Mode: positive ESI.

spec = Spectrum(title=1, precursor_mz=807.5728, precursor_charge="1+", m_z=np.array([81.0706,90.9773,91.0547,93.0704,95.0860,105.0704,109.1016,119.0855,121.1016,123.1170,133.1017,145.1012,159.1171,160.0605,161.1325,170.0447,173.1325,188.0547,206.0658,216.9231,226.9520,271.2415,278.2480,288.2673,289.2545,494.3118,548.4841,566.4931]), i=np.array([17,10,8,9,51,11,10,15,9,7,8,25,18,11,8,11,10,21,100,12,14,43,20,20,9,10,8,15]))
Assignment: By mass alone: 170.0447 C7H8NO4+, 160.0605 C6H10NO4+, 119.0855 C9H11+, 105.0704 C8H9+, 95.0860 C7H11+. No confident formula. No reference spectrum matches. tR 13.1 min.

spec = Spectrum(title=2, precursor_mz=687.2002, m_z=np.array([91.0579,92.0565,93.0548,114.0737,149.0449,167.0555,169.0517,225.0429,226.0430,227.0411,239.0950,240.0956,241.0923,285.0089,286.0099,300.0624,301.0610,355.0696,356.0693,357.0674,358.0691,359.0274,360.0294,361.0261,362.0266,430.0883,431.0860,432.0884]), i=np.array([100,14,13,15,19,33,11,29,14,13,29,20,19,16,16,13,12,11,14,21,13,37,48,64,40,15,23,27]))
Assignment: By mass alone: 149.0449 C5H9O5+, 93.0548 C3H9O3+. No confident formula. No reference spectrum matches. tR 12.5 min.

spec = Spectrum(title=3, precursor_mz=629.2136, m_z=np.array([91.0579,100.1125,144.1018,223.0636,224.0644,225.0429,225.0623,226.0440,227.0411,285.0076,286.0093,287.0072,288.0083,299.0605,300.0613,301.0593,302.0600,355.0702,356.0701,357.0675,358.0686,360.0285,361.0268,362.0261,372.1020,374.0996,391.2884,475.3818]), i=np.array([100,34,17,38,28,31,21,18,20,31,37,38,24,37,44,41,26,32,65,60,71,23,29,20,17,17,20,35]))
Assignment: By mass alone: 144.1018 C7H14NO2+, 100.1125 C6H14N+. No confident formula. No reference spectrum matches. tR 13.0 min.

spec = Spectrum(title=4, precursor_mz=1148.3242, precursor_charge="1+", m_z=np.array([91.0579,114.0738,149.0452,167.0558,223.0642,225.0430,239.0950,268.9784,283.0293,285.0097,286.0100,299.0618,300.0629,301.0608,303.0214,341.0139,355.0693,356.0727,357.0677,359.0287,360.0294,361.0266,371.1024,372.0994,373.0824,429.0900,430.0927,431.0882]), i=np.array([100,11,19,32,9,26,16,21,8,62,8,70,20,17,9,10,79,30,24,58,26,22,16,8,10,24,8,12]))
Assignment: Reads as siloxane background ion. Confidence 0.95. tR 12.3 min.

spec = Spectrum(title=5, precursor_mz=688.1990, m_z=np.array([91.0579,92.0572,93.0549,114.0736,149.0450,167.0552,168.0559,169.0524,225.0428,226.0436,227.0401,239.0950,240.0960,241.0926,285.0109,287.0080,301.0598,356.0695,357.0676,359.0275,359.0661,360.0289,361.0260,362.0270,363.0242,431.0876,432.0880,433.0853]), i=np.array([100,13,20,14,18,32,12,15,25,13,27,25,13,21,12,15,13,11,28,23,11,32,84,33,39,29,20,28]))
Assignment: By mass alone: 149.0450 C5H9O5+, 93.0549 C3H9O3+. No confident formula. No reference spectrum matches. tR 12.3 min.

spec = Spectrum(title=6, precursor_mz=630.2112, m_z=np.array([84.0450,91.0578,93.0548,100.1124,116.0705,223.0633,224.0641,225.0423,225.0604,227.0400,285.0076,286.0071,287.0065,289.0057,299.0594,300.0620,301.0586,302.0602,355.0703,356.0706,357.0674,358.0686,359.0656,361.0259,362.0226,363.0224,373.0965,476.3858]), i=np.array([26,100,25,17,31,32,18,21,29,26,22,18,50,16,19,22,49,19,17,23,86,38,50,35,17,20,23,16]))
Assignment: By mass alone: 116.0705 C5H10NO2+, 100.1124 C6H14N+, 93.0548 C3H9O3+. No confident formula. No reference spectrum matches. tR 13.0 min.

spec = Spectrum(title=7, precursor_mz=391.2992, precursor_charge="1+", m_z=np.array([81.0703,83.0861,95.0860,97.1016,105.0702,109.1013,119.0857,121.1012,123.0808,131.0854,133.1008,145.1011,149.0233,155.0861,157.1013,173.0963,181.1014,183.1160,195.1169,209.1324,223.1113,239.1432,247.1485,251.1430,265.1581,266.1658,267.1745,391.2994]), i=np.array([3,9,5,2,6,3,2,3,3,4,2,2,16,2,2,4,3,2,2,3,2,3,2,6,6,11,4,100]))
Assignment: By mass alone: 131.0854 C10H11+, 109.1013 C8H13+, 105.0702 C8H9+, 95.0860 C7H11+, 81.0703 C6H9+. No confident formula. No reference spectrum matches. tR 12.8 min.

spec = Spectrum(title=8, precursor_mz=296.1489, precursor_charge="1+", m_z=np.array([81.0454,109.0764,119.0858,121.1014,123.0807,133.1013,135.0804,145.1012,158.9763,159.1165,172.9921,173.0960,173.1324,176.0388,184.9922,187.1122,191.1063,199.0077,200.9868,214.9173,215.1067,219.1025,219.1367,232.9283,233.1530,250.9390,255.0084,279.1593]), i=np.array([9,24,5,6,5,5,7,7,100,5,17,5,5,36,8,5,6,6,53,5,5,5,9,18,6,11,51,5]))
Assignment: C15H22NO5+; most likely C15H18O5 as [M+NH4]+. No structure assigned. Some main peaks are unassigned, so the spectrum may be mixed. tR 14.0 min.

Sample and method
Source given for the study: environmental samples
Mass spectrometer: Q Exactive
Preparation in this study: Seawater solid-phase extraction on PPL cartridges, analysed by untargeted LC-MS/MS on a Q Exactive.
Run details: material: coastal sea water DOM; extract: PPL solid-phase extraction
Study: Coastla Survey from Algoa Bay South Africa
Keywords: DOM, South Africa, Algoa Bay, Environmental Metabolomics, NTS
Accession: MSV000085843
